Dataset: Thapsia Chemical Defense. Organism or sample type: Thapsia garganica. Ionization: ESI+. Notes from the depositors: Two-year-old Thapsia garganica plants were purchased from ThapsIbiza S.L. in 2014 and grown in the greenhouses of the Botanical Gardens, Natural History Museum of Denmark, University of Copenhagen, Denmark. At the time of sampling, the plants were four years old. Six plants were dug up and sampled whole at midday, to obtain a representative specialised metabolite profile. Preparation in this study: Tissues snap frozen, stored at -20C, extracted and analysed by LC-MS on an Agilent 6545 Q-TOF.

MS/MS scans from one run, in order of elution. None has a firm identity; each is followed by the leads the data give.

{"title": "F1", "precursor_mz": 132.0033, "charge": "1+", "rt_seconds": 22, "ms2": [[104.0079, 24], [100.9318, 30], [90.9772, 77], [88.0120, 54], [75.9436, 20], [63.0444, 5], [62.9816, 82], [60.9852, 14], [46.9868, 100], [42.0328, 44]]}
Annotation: Reads as inorganic or metal-containing ion. Estimated probability 0.80.

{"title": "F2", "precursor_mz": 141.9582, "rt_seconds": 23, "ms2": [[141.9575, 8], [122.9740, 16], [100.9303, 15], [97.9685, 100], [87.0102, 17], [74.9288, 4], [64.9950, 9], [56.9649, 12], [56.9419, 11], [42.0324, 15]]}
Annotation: Reads as inorganic or metal-containing ion. This scan alone may not settle the call. Estimated probability 0.78.

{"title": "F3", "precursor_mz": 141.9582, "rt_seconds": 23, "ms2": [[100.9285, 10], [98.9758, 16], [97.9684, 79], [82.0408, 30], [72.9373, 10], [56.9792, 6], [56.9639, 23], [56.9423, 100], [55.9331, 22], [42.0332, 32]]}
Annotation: Reads as inorganic or metal-containing ion. Estimated probability 0.80.

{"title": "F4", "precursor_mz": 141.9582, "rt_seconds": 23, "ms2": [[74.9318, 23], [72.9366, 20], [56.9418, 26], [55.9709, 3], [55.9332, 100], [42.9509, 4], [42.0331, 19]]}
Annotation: Reads as inorganic or metal-containing ion. Estimated probability 0.80.

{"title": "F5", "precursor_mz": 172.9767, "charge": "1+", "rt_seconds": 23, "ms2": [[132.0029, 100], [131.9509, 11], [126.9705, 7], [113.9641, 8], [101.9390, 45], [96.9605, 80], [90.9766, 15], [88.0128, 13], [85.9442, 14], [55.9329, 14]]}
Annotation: Reads as inorganic or metal-containing ion. Estimated probability 0.80.

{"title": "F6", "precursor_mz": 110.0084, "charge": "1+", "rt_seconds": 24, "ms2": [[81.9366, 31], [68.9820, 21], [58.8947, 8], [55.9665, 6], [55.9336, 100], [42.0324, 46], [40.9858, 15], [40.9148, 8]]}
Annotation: Reads as inorganic or metal-containing ion. This scan alone may not settle the call. Estimated probability 0.77.

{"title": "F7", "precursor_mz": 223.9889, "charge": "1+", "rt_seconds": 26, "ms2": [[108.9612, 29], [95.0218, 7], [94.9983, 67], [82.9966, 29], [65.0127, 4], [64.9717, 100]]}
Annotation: Reads as inorganic or metal-containing ion. This scan alone may not settle the call. Estimated probability 0.78.

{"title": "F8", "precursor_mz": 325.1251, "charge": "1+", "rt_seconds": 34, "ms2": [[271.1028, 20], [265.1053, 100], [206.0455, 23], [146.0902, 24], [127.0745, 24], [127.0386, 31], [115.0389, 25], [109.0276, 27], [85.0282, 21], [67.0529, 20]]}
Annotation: Mass differences fit C2H4O2 to 265.1053. By mass alone: 115.0389 C5H7O3+, 85.0282 C4H5O2+. No confident formula. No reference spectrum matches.
